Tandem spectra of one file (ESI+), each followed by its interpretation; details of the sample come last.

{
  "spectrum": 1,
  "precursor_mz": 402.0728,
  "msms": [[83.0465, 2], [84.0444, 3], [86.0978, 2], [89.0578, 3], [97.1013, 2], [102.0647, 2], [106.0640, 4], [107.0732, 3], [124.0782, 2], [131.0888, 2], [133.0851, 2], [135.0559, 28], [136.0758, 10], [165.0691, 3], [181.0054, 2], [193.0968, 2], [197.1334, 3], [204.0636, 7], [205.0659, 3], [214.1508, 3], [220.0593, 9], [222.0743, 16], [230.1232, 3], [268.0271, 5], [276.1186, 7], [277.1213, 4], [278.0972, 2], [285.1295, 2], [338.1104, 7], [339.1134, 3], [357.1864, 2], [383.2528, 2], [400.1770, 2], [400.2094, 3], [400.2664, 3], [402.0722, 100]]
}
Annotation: Tentatively Cc1c(OCC(F)(F)F)ccnc1CS(=O)(=O)c1nc2ccc(O)cc2[nH]1 (C16H14F3N3O4S, [M+H]+). Class: Benzimidazoles. Retention time: 166 s.
Fragment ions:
m/z 84.0444 C4H6NO+
m/z 97.1013 C7H13+
m/z 106.0640 C7H8N+
m/z 278.0972 C15H14F2NO2+
m/z 338.1104 C16H15F3N3O2+
m/z 402.0722 C16H15F3N3O4S+ (precursor)
Candidates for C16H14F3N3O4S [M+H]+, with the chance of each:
Cc1c(OCC(F)(F)F)ccnc1CS(=O)(=O)c1nc2ccc(O)cc2[nH]1 (65%)
Cc1c(OCC(F)(F)F)cc[n+]([O-])c1CS(=O)(=O)c1nc2ccccc2[nH]1 (4%)
other (31%)

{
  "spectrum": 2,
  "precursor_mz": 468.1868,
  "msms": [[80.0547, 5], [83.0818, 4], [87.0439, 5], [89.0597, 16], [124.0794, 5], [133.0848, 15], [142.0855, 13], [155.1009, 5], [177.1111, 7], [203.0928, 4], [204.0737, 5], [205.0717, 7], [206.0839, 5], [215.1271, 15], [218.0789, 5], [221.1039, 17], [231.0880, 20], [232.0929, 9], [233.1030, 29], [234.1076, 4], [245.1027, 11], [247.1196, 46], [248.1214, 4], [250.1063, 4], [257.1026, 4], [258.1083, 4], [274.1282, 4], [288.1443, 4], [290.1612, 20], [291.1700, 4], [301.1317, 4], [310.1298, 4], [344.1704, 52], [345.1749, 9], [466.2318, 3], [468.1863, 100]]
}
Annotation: Ion C23H26N5O6+, likely [M+H]+ of C23H25N5O6; structure open. Class: Diazinanes. Retention time: 166 s.
Fragment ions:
m/z 87.0439 C4H7O2+
m/z 142.0855 C7H12NO2+
m/z 203.0928 C10H11N4O+
m/z 205.0717 C9H9N4O2+
m/z 215.1271 C11H19O4+
m/z 221.1039 C10H13N4O2+
m/z 231.0880 C11H11N4O2+
m/z 250.1063 C13H16NO4+
m/z 258.1083 C10H16N3O5+
m/z 344.1704 C17H22N5O3+
m/z 468.1863 C23H26N5O6+ (precursor)
Candidates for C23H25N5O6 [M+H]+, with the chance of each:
COc1cc2nc(N3CCN(C(=O)C4COc5cc(O)ccc5O4)CC3)nc(N)c2cc1OC (30%)
COc1cc2nc(N3CCN(C(=O)C4COc5ccc(O)cc5O4)CC3)nc(N)c2cc1OC (30%)
other (40%)

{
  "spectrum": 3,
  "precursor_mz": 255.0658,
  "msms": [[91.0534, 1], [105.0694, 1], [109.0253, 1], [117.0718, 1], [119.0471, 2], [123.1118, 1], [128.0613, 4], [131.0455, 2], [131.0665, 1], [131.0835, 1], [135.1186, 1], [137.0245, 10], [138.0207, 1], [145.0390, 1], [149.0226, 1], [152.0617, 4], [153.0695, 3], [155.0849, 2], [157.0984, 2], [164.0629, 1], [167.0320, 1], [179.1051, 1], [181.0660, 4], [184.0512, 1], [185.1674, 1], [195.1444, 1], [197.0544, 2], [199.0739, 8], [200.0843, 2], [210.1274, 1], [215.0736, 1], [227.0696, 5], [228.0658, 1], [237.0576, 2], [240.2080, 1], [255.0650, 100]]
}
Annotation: The ion is C15H11O4+. Retention time: 171 s.

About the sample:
Source: Homo sapiens
Instrument: maXis
Extract: 90% ethanol
Material: feces (swab extract)
Study: AMG 500 09202016
Tags: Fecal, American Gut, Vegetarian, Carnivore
